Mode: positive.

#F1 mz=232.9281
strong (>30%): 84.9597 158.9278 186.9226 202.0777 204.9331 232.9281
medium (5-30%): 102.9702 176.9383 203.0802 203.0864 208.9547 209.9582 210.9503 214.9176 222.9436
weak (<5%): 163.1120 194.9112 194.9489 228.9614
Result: Likely inorganic or metal-containing ion. Elutes at 40 s.

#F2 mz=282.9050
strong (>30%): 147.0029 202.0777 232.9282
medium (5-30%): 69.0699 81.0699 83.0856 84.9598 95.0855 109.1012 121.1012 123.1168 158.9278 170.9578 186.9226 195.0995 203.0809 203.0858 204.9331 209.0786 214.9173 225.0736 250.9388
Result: Likely inorganic or metal-containing ion. This scan alone may not settle the call. Elutes at 42 s.

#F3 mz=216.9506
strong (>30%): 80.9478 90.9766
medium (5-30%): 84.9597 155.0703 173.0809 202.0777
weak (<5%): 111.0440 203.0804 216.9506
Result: Likely inorganic or metal-containing ion. Elutes at 42 s.

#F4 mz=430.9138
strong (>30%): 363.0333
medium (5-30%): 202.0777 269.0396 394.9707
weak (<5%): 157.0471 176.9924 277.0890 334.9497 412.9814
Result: Likely inorganic or metal-containing ion. This scan alone may not settle the call. Elutes at 44 s.

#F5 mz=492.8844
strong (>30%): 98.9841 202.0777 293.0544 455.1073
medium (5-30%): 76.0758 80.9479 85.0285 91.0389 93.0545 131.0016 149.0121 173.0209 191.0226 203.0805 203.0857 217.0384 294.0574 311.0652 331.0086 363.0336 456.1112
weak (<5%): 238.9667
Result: Fragments with one fitting formula: 93.0545 C3H9O3+, 91.0389 C3H7O3+, 85.0285 C4H5O2+, 76.0758 C3H10NO+. Elutes at 44 s.

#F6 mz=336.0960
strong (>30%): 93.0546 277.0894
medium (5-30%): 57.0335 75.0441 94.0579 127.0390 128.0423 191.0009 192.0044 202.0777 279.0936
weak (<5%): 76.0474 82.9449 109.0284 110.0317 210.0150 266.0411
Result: Composition C9H22NO10S+; not identified further. This scan alone may not settle the call. Some main peaks are unassigned, so the spectrum may be mixed. Elutes at 45 s.

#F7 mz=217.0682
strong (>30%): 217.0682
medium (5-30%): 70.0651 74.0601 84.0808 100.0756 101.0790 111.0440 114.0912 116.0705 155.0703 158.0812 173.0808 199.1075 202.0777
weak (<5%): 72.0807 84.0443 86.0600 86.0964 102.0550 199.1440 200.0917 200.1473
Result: Fragments with one fitting formula: 86.0600 C4H8NO+, 84.0443 C4H6NO+, 74.0601 C3H8NO+, 70.0651 C4H8N+. Elutes at 47 s.

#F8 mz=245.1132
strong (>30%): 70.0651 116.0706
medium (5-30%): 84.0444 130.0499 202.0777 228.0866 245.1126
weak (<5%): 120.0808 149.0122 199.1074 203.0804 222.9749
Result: [M+H]+ of C10H16N2O5; best candidate, uncertain: gamma-Glutamylproline, NC(CCC(=O)N1CCCC1C(=O)O)C(=O)O. Elutes at 50 s.
Possible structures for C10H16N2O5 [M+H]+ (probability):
- gamma-Glutamylproline, NC(CCC(=O)N1CCCC1C(=O)O)C(=O)O: 0.59
- Glu-Pro, NC(CCC(=O)O)C(=O)N1CCCC1C(=O)O: 0.04
- none of these: 0.37
Annotated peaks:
- m/z 70.0651 C4H8N+
- m/z 84.0444 C4H6NO+
- m/z 116.0706 C5H10NO2+
- m/z 130.0499 C5H8NO3+
- m/z 199.1074 C9H15N2O3+ (loss of CH2O2)
- m/z 228.0866 C10H14NO5+ (loss of NH3)
- m/z 245.1126 C10H17N2O5+ precursor

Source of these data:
Source given for the study: environmental samples
Study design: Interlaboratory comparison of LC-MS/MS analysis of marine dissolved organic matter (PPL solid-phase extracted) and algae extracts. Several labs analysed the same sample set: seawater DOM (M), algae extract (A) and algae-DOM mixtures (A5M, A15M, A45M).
Material: algae extract
Method: laboratory 19
Extract: PPL solid-phase extraction
Project: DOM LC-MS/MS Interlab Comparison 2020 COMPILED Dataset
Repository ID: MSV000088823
